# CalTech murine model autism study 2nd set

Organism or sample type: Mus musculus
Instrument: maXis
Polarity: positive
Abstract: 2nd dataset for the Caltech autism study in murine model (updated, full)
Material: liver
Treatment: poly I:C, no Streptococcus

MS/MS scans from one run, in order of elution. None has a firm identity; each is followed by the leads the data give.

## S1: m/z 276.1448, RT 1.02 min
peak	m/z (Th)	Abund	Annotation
1	86.0920	5
2	102.0515	5
3	114.9679	9
4	124.0857	10
5	126.0507	6
6	130.0918	7
7	136.0586	9
8	153.0050	8
9	154.9479	7
10	155.0334	9
11	166.0887	6
12	199.0905	7
13	200.0718	5
14	205.1065	8	C9H17O5+
15	208.1712	6
16	212.1249	13
17	222.0099	5
18	228.9812	12
19	229.0154	12
20	230.1388	100	C11H20NO4+
21	230.8586	6
22	231.1418	9
23	246.9694	9
24	249.9917	10
25	254.0213	8
26	258.1375	12
27	258.9571	8
28	259.1189	14	C12H19O6+
Interpretation: Ion formula C12H22NO6+; adduct and structure open. A better scan would help confirm this.

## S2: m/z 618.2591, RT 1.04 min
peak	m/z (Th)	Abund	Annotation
1	132.1044	13
2	137.0478	18	C7H7NO2+•
3	144.1046	13
4	204.9741	25
5	210.1103	17
6	228.9760	13
7	230.1370	54
8	245.9342	11
9	247.9293	10
10	258.1323	41	C12H20NO5+
11	267.9423	11	CH2NO15+
12	269.9336	13
13	274.9304	11
14	276.1449	100	C12H22NO6+
15	277.1471	15
16	289.9422	17
17	290.9352	11	C3HNO15+•
18	291.9420	15	C3H2NO15+
19	331.9493	11	C6H4O16+•
20	393.9694	22
21	410.1980	12
22	438.1961	44	C18H32NO11+
23	455.9864	12
24	475.9881	18
25	477.9845	33
26	540.0049	31
27	600.2493	71	C24H42NO16+
28	618.2627	84	precursor
Interpretation: Tentative composition C24H44NO17+.

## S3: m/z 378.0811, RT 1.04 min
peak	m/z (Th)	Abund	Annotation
1	96.0384	3
2	97.0267	9
3	110.0335	4
4	111.0319	5
5	120.0823	4	C8H10N+
6	136.0266	5
7	141.1651	7
8	145.0494	5	C6H9O4+
9	152.0565	100
10	152.1903	7
11	153.0562	5	C8H9O3+
12	166.0528	5
13	166.0863	11
14	173.0329	7	C2H10N2O5P+
15	177.0367	5
16	195.0679	5
17	197.0955	5
18	207.0123	7
19	230.9794	5
20	272.0618	6
21	288.0096	5
22	298.0635	4
23	299.9932	4
24	313.1397	10
25	313.2086	4
26	329.1186	5
27	353.0931	6
28	376.1533	4
Interpretation: Tentative composition C11H17N5O8P+.
Chance of each structure for C11H16N5O8P [M+H]+: COP(=O)(O)OCC1OC(n2cnc3c(=O)[nH]c(N)nc32)C(O)C1O (15%); COC1C(COP(=O)(O)O)OC(n2cnc3c(=O)[nH]c(N)nc32)C1O (15%); COC1C(O)C(COP(=O)(O)O)OC1n1cnc2c(=O)[nH]c(N)nc21 (6%); COC1C(OP(=O)(O)O)C(CO)OC1n1cnc2c(=O)[nH]c(N)nc21 (4%); none of these (60%)

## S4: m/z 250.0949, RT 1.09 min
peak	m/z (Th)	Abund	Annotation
1	88.0157	3
2	120.0773	3
3	136.0621	100	C5H6N5+
4	137.0634	10
5	148.0419	2
6	161.0317	3
7	166.0849	3
8	176.0550	2
9	179.0167	4
10	183.0022	3
11	191.0234	3
12	203.9321	2
13	209.0292	2
14	223.0606	3
15	227.0084	2
16	228.1069	4
17	232.1593	11
18	234.0990	4
19	240.0594	7
20	243.0954	5
21	250.0936	65	precursor
Interpretation: Ion C10H12N5O3+, likely [M+H]+ of C10H11N5O3; structure open. A better scan would help confirm this.
Chance of each structure for C10H11N5O3 [M+H]+: Nc1ncnc2c1ncn2C1OC(CO)C=C1O (8%); Nc1ncnc2c1ncn2C1C=C(O)C(CO)O1 (in silico) (5%); Nc1ncnc2c1ncn2C1OC(CO)C2OC21 (3%); none of these (84%)

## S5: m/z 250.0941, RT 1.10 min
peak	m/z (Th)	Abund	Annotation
1	84.0710	3
2	115.0410	4
3	119.0371	10	C7H5NO+•
4	120.0801	3
5	128.9839	3
6	136.0618	100	C5H6N5+
7	137.0650	5
8	148.0744	2
9	150.0690	3
10	150.9729	3
11	177.0403	4
12	177.0720	4
13	193.0354	3
14	202.1113	4
15	207.0521	5	C8H7N4O3+
16	216.0841	3
17	218.9911	2
18	221.0145	4
19	221.0596	3
20	222.0499	2
21	232.1584	2
22	234.0953	2
23	240.0546	3
24	250.0952	75	precursor
Interpretation: Ion C10H12N5O3+, likely [M+H]+ of C10H11N5O3; structure open. A better scan would help confirm this.
Chance of each structure for C10H11N5O3 [M+H]+: Nc1ncnc2c1ncn2C1OC(CO)C=C1O (9%); Nc1ncnc2c1ncn2C1C=C(O)C(CO)O1 (in silico) (5%); Nc1ncnc2c1ncn2C1OC(CO)C2OC21 (3%); none of these (83%)

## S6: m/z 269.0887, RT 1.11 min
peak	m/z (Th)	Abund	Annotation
1	119.0600	11	C7H7N2+
2	121.0445	9
3	130.0508	8	C5H8NO3+
4	131.0055	5
5	137.0197	11	C2H5N2O5+
6	137.0474	100	C7H7NO2+•
7	138.0476	7
8	149.0130	16
9	155.0816	10	C7H11N2O2+
10	166.0734	8
11	172.9858	11
12	177.0119	5
13	182.8554	13
14	189.0649	5
15	193.0915	7
16	194.0847	8
17	194.0991	10
18	195.0184	23
19	199.9870	6
20	216.0552	9
21	222.0738	5
22	232.1057	8
23	250.0262	7
24	263.0569	5
25	267.0661	6
Interpretation: Tentative composition C10H13N4O5+.
Chance of each structure for C10H12N4O5 [M+H]+: Allopurinol riboside, OCC1OC(n2ncc3c(O)ncnc32)C(O)C1O (10%); Inosine, O=c1nc[nH]c2c1ncn2C1OC(CO)C(O)C1O (5%); none of these (85%)

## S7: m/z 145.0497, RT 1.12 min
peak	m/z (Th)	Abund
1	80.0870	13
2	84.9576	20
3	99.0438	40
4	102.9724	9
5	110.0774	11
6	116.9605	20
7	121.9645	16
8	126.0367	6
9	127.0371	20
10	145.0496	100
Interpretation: Ion formula C6H9O4+; adduct and structure open.

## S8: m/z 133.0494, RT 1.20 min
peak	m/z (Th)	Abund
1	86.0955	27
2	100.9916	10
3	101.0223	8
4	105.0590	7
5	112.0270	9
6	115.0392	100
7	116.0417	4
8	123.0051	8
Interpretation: Losses from the precursor: H2O to 115.0392. Low-mass fragments fit 115.0392 C5H7O3+.

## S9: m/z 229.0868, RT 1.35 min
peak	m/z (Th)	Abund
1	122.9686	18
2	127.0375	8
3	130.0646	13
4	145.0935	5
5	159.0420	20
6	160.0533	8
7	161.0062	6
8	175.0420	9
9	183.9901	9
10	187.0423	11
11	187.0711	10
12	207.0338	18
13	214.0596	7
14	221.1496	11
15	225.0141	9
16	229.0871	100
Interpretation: Tentative composition C14H13O3+. The call may need more than this one scan.

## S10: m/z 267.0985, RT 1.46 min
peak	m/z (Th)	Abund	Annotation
1	115.0387	11	C5H7O3+
2	120.0443	100	C7H6NO+
3	123.9827	10
4	130.0496	10	C5H8NO3+
5	131.0036	10
6	138.0923	6	C8H12NO+
7	149.0123	26
8	172.0600	12	C7H10NO4+
9	177.0104	33
10	184.0080	8
11	189.0340	8
12	193.0116	12
13	195.0146	11
14	198.0112	9
15	208.9912	9
16	215.0203	10
17	221.0325	9
18	222.0859	17
19	224.1218	9
20	230.1027	8
21	239.0467	17
22	255.0607	13
23	256.9430	10
24	267.0980	8	precursor
Interpretation: [M+H]+ of C12H14N2O5; a weak lead is Aminobenzoyl-glutamate, Nc1ccc(C(=O)NC(CCC(=O)O)C(=O)O)cc1 or something close to it.
Chance of each structure for C12H14N2O5 [M+H]+: Aminobenzoyl-glutamate, Nc1ccc(C(=O)NC(CCC(=O)O)C(=O)O)cc1 (39%); none of these (61%)

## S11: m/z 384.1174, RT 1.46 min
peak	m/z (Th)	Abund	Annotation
1	102.0545	11	C4H8NO2+
2	136.0629	27	C5H6N5+
3	153.0399	14
4	159.0019	7
5	176.0128	7
6	178.0772	6
7	188.0572	23
8	192.0566	8
9	193.9696	6
10	206.0701	9	C13H8N3+
11	235.0182	7
12	248.0519	7	C7H10N3O7+
13	250.0962	7
14	251.0659	6	C11H11N2O5+
15	252.0359	7	C8H6N5O5+
16	252.0715	100
17	253.0796	11
18	280.9985	8
19	283.0696	7
20	284.0145	8	C9H6N3O8+
21	292.0174	7
22	301.0435	12	C9H9N4O8+
23	331.2065	8
24	347.1199	10
25	365.1400	10
26	382.0678	9
27	382.2049	6
28	384.1133	46	precursor
Interpretation: [M+H]+ of C14H17N5O8; best candidate, uncertain: S-N6-succinyladenosine, O=C(O)CC(Nc1ncnc2c1ncn2C1OC(CO)C(O)C1O)C(=O)O. Likely class: Purine nucleosides.
Chance of each structure for C14H17N5O8 [M+H]+: S-N6-succinyladenosine, O=C(O)CC(Nc1ncnc2c1ncn2C1OC(CO)C(O)C1O)C(=O)O (52%); none of these (48%)

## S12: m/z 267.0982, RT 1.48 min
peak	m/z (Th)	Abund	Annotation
1	98.0962	9	C6H12N+
2	101.0222	7
3	104.0524	10
4	115.0237	10
5	120.0092	11
6	120.0452	100	C7H6NO+
7	121.0475	16
8	122.0281	14
9	129.0777	9
10	137.0521	7
11	147.1114	8
12	148.9341	9
13	184.0086	8
14	193.0210	13
15	195.0175	16	C8H5NO5+•
16	204.0665	7	C11H10NO3+
17	237.0348	5
18	239.0401	12
19	239.9956	7
20	257.0600	8
Interpretation: Ion C12H15N2O5+, likely [M+H]+ of C12H14N2O5; structure open.
Chance of each structure for C12H14N2O5 [M+H]+: Aminobenzoyl-glutamate, Nc1ccc(C(=O)NC(CCC(=O)O)C(=O)O)cc1 (39%); none of these (61%)

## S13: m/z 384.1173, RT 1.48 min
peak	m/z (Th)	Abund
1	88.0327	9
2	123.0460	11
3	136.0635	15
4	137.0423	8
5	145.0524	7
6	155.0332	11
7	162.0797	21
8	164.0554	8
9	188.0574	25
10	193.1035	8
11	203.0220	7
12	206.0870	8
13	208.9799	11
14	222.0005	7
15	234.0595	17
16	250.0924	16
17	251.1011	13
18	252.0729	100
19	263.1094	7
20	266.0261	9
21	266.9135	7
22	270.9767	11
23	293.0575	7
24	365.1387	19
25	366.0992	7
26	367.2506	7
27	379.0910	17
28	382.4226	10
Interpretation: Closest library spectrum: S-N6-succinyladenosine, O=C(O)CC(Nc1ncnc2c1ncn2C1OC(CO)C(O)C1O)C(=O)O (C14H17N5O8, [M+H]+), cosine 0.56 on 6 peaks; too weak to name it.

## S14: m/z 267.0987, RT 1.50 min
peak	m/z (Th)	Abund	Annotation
1	97.0253	15
2	117.0421	10
3	120.0436	100	C7H6NO+
4	121.0498	22
5	121.9794	5
6	122.0219	9
7	131.0030	10
8	137.0478	11	C7H7NO2+•
9	149.0115	14
10	168.9941	8
11	173.0270	7
12	174.9825	6
13	177.0126	13
14	180.1007	14
15	188.0368	11
16	194.9952	11
17	195.0171	13	C8H5NO5+•
18	198.9707	8
19	217.0329	7
20	221.0342	13
21	222.0306	10
22	224.0878	7
23	244.9924	8
24	248.0338	12
25	248.1107	7
26	256.0206	9
27	262.0643	5
28	263.0289	7
Interpretation: [M+H]+ of C12H14N2O5; a weak lead is Aminobenzoyl-glutamate, Nc1ccc(C(=O)NC(CCC(=O)O)C(=O)O)cc1 or something close to it. A better scan would help confirm this.
Chance of each structure for C12H14N2O5 [M+H]+: Aminobenzoyl-glutamate, Nc1ccc(C(=O)NC(CCC(=O)O)C(=O)O)cc1 (25%); none of these (75%)

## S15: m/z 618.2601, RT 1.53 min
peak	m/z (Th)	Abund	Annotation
1	127.0377	9
2	132.0997	19
3	145.0494	6	C6H9O4+
4	168.1032	5	C9H14NO2+
5	210.1127	9	C11H16NO3+
6	212.1287	7	C11H18NO3+
7	212.9244	5
8	230.1378	15	C11H20NO4+
9	231.1440	8
10	232.9233	6
11	248.1523	6
12	248.9213	8
13	258.1370	31
14	259.1355	6
15	276.1462	100	C12H22NO6+
16	277.1501	11
17	289.9393	6
18	310.1381	5
19	328.1424	5
20	351.9653	5	C5H6NO17+
21	393.9668	5
22	438.2046	20
23	476.0030	5
24	540.0090	24
25	558.0200	8
26	600.2531	83	C24H42NO16+
27	601.2595	16	C24H43NO16+•
28	618.2587	38	precursor
Interpretation: Ion C24H44NO17+, likely [M+H]+ of C24H43NO17; structure open.

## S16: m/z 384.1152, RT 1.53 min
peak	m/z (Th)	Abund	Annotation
1	109.0677	7
2	119.0362	9	C5H3N4+
3	133.0489	8	C5H9O4+
4	136.0647	21
5	137.0622	7
6	148.0689	8
7	156.9814	8
8	162.0755	36	C6H12NO4+
9	171.0312	8
10	188.0606	10
11	193.0376	7
12	206.0363	7
13	208.9801	8
14	211.9903	8
15	234.0661	12
16	245.0209	13
17	250.0903	14
18	252.0411	13
19	252.0709	100	C8H14NO8+
20	254.0203	12
21	258.0332	8
22	277.0618	11
23	285.0895	7
24	286.8858	8
25	299.1045	12
26	316.1382	8
27	350.1486	9
28	384.1186	93	precursor
Interpretation: [M+H]+ of C14H17N5O8; best candidate, uncertain: S-N6-succinyladenosine, O=C(O)CC(Nc1ncnc2c1ncn2C1OC(CO)C(O)C1O)C(=O)O. Likely class: Purine nucleosides.
Chance of each structure for C14H17N5O8 [M+H]+: S-N6-succinyladenosine, O=C(O)CC(Nc1ncnc2c1ncn2C1OC(CO)C(O)C1O)C(=O)O (52%); none of these (48%)

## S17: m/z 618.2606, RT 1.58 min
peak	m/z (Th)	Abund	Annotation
1	85.0316	4
2	86.0955	6	C5H12N+
3	127.0413	6
4	128.1104	3
5	132.1045	4
6	145.0508	9	C6H9O4+
7	164.9556	5
8	210.1159	5
9	230.1380	32	C11H20NO4+
10	245.9379	8	C2NO13+
11	248.1513	10	C11H22NO5+
12	258.1334	31	C12H20NO5+
13	269.9359	4	C4NO13+
14	276.1451	100	C12H22NO6+
15	277.1474	13
16	314.1476	3
17	331.9515	4
18	332.9481	3
19	393.9715	4
20	413.9803	4
21	438.2005	24	C18H32NO11+
22	439.2044	5
23	455.9951	6
24	457.9974	4
25	540.0002	5
26	600.2495	64	C24H42NO16+
27	601.2569	14	C24H43NO16+•
28	618.2574	42	precursor
Interpretation: Ion C24H44NO17+, likely [M+H]+ of C24H43NO17; structure open.

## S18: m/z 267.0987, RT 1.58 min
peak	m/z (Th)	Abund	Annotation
1	81.0678	13
2	108.0784	9
3	120.0249	7
4	120.0452	100	C7H6NO+
5	121.0472	8
6	128.9848	10
7	130.0471	12
8	131.0004	12
9	133.0513	11	C8H7NO+•
10	137.0494	8
11	155.0599	10	C10H7N2+
12	165.9788	7
13	167.0068	27
14	169.0078	11
15	177.0067	26
16	195.0027	10
17	196.0208	8
18	210.0010	12
19	210.9908	13
20	223.0534	5
21	238.1124	14
22	239.0244	13
23	251.2005	8
Interpretation: [M+H]+ of C12H14N2O5; a weak lead is Aminobenzoyl-glutamate, Nc1ccc(C(=O)NC(CCC(=O)O)C(=O)O)cc1 or something close to it.
Chance of each structure for C12H14N2O5 [M+H]+: Aminobenzoyl-glutamate, Nc1ccc(C(=O)NC(CCC(=O)O)C(=O)O)cc1 (39%); none of these (61%)

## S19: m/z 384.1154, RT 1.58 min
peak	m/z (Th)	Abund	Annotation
1	116.0683	5
2	117.1009	5
3	130.0456	5
4	136.0635	4
5	137.0677	5
6	153.0421	4
7	155.0844	6
8	158.0625	4
9	162.0730	3
10	177.0068	5
11	188.0595	15	C10H8N2O2+•
12	192.0055	4
13	198.0157	8	C6H4N3O5+
14	206.0717	3
15	252.0738	100	C9H10N5O4+ from *n1cnc2c(NC(CC(=O)O)C(=O)O)ncnc21
16	253.0704	9
17	281.0660	7
18	285.0853	4
19	290.0416	5	C12H8N3O6+
20	292.1594	4
21	294.0432	3
22	301.1155	5	C11H17N4O6+
23	307.9918	4
24	331.2106	4
25	358.8827	4
26	361.0639	3
27	374.8823	10
28	384.1188	43	precursor
Interpretation: [M+H]+ of C14H17N5O8, probably S-N6-succinyladenosine, O=C(O)CC(Nc1ncnc2c1ncn2C1OC(CO)C(O)C1O)C(=O)O.
Chance of each structure for C14H17N5O8 [M+H]+: S-N6-succinyladenosine, O=C(O)CC(Nc1ncnc2c1ncn2C1OC(CO)C(O)C1O)C(=O)O (84%); none of these (16%)
